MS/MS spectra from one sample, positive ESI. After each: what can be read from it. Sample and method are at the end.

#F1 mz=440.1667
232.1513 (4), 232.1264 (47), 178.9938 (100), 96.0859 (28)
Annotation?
Tentative composition C22H27NNaO7+. This scan alone may not settle the call. Confidence 0.72. Retention 6.2 min.

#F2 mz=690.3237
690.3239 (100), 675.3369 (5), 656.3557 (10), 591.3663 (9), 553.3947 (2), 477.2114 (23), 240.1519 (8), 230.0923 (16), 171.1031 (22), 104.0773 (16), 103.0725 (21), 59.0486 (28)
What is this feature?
By mass alone: 59.0486 C3H7O+. No formula scored well. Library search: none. Retention 6.0 min.

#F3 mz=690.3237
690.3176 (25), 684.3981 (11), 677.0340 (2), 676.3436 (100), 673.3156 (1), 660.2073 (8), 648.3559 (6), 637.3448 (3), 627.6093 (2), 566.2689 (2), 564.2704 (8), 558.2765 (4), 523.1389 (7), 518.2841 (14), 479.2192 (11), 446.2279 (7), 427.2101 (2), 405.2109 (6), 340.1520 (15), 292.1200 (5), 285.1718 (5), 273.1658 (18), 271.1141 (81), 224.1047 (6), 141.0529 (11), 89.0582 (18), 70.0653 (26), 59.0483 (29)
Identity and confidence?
By mass alone: 70.0653 C4H8N+, 59.0483 C3H7O+. Often a marker: 70.0653 (proline immonium); isomers are possible. No formula scored well. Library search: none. Retention 6.0 min.

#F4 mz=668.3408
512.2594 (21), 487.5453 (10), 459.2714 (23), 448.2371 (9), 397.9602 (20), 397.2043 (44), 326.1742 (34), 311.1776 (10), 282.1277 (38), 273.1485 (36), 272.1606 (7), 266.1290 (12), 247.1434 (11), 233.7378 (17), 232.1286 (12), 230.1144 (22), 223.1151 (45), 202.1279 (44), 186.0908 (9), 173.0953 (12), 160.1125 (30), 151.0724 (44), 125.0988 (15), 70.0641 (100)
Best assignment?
By mass alone: 160.1125 C11H14N+, 70.0641 C4H8N+. Often a marker: 70.0641 (proline immonium); isomers are possible. No formula scored well. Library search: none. Retention 6.0 min.

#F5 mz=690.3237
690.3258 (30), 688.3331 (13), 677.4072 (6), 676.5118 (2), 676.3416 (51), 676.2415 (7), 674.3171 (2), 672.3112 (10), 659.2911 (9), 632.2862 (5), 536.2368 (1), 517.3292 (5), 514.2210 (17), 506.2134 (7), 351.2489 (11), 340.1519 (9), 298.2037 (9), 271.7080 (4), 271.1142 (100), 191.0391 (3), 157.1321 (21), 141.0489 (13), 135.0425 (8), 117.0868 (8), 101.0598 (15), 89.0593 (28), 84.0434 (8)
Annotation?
Mass differences fit H2O to 672.3112. By mass alone: 101.0598 C5H9O2+, 89.0593 C4H9O2+. Often a marker: 89.0593 (polyethylene glycol unit); isomers are possible. No formula scored well. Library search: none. Retention 6.0 min.

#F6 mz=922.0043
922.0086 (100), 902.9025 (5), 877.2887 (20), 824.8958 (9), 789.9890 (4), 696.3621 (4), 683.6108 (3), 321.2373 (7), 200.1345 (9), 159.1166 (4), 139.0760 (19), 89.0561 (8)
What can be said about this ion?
By mass alone: 159.1166 C12H15+, 139.0760 C8H11O2+. No formula scored well. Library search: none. Retention 6.0 min.

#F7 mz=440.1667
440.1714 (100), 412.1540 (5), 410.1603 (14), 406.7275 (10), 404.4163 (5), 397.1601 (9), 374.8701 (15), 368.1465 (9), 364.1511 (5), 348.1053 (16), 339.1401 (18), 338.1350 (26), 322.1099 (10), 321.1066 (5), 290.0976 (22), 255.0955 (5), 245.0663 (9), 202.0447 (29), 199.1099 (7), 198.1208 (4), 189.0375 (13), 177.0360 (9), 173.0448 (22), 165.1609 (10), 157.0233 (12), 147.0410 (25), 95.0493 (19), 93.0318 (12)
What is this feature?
Mass differences fit HNCO to 397.1601. By mass alone: 95.0493 C6H7O+. No formula scored well. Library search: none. Retention 6.1 min.

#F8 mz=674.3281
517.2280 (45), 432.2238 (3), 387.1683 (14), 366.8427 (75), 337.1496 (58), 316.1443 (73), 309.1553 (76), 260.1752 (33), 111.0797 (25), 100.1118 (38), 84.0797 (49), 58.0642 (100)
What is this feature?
By mass alone: 100.1118 C6H14N+, 84.0797 C5H10N+, 58.0642 C3H8N+. Often a marker: 84.0797 (lysine or pipecolate immonium); isomers are possible. No formula scored well. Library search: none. Retention 5.9 min.

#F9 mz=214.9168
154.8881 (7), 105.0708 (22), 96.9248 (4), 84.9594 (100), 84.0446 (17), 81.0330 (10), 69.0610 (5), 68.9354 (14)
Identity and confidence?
Tentative composition C3H2Cl2N2O3P+. This scan alone may not settle the call. Much of the strong signal is not assigned to this ion. Retention 6.1 min.

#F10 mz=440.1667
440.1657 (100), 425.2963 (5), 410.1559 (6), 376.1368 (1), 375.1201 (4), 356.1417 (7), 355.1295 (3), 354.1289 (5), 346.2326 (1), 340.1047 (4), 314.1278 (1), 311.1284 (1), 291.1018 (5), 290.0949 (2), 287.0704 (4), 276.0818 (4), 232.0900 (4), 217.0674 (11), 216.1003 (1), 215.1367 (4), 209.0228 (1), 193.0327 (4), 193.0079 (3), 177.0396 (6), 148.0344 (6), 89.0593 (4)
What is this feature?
Mass differences fit CH2O to 410.1559. Tentative composition C20H22N7O5+. This scan alone may not settle the call. Confidence 0.72. Retention 6.0 min.
Possible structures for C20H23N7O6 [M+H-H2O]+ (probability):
0.20 5,10-Methylenetetrahydrofolate, Nc1nc2c(c(=O)[nH]1)N1CN(c3ccc(C(=O)NC(CCC(=O)O)C(=O)O)cc3)CC1CN2
0.80 other

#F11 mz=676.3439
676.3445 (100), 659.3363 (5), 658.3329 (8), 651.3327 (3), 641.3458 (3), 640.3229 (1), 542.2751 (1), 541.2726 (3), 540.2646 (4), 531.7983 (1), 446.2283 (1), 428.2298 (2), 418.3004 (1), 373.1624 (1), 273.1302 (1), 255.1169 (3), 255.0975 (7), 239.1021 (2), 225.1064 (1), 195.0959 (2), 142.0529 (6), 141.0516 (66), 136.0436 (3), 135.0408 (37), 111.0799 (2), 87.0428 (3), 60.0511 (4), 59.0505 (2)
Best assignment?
Mass differences fit H2O to 658.3329. No formula scored well. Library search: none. Retention 6.1 min.

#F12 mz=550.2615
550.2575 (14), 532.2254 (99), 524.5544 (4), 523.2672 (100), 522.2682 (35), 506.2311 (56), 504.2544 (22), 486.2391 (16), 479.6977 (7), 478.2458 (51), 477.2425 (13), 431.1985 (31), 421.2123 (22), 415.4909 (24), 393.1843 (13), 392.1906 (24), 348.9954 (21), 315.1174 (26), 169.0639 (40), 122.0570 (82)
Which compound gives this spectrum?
Mass differences fit CO to 522.2682, CH2O2 to 504.2544. No formula scored well. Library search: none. Retention 5.9 min.

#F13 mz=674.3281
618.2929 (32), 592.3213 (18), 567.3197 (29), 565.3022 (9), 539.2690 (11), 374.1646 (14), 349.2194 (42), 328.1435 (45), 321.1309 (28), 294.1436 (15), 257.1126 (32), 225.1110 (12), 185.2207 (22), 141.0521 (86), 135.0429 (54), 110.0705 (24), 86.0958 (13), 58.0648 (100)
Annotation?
By mass alone: 110.0705 C5H8N3+, 86.0958 C5H12N+, 58.0648 C3H8N+. Often a marker: 110.0705 (histidine immonium); isomers are possible. No formula scored well. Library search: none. Retention 6.1 min.

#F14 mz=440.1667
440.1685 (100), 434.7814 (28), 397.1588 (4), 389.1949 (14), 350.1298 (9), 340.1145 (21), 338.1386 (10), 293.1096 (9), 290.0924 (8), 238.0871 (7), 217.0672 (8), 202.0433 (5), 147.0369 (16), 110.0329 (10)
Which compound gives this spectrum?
Tentative composition C22H27NNaO7+. This scan alone may not settle the call. Retention 6.1 min.

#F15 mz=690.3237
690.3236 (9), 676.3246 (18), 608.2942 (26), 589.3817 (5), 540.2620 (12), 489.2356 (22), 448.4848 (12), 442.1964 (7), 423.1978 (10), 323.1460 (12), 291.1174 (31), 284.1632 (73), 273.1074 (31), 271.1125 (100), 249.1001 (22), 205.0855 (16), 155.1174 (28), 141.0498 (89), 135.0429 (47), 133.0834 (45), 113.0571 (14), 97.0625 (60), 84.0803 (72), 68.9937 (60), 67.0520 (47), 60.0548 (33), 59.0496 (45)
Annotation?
By mass alone: 84.0803 C5H10N+, 59.0496 C3H7O+. Often a marker: 84.0803 (lysine or pipecolate immonium); isomers are possible. No formula scored well. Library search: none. Retention 6.0 min.

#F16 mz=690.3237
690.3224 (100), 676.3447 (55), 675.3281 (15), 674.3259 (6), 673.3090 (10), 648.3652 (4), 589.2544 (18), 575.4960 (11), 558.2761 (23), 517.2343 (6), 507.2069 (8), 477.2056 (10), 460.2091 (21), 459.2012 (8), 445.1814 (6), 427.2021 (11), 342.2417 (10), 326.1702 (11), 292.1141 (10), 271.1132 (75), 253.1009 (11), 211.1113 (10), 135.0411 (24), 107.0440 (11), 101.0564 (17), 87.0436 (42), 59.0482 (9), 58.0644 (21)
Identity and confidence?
By mass alone: 87.0436 C4H7O2+, 59.0482 C3H7O+, 58.0644 C3H8N+. No formula scored well. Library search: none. Retention 6.0 min.

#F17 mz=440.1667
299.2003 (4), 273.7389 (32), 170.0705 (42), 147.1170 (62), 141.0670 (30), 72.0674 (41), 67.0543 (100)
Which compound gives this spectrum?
Tentative composition C20H22N7O5+. This scan alone may not settle the call. Confidence 0.83. Retention 5.9 min.
Possible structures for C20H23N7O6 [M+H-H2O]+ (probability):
0.23 5,10-Methylenetetrahydrofolate, Nc1nc2c(c(=O)[nH]1)N1CN(c3ccc(C(=O)NC(CCC(=O)O)C(=O)O)cc3)CC1CN2
0.77 other

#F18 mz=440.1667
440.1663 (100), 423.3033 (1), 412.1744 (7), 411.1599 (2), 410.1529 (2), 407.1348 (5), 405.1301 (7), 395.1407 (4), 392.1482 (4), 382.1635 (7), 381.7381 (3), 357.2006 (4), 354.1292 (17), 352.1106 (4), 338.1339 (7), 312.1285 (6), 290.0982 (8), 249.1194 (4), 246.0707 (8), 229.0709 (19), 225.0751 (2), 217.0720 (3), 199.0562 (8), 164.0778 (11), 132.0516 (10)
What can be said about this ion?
Mass differences fit H2O + NH3 to 405.1301. Tentative composition C22H27NNaO7+. This scan alone may not settle the call. Confidence 0.68. Retention 6.1 min.

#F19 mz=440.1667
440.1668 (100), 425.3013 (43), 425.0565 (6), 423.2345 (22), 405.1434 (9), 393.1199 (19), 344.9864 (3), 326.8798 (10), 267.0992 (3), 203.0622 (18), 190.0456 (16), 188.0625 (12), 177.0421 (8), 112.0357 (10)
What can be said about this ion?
Tentative composition C22H27NNaO7+. This scan alone may not settle the call. Retention 6.2 min.

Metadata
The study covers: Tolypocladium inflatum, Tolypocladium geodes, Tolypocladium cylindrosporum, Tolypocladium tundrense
Acquired on: 6545 Q-TOF LC/MS
Preparation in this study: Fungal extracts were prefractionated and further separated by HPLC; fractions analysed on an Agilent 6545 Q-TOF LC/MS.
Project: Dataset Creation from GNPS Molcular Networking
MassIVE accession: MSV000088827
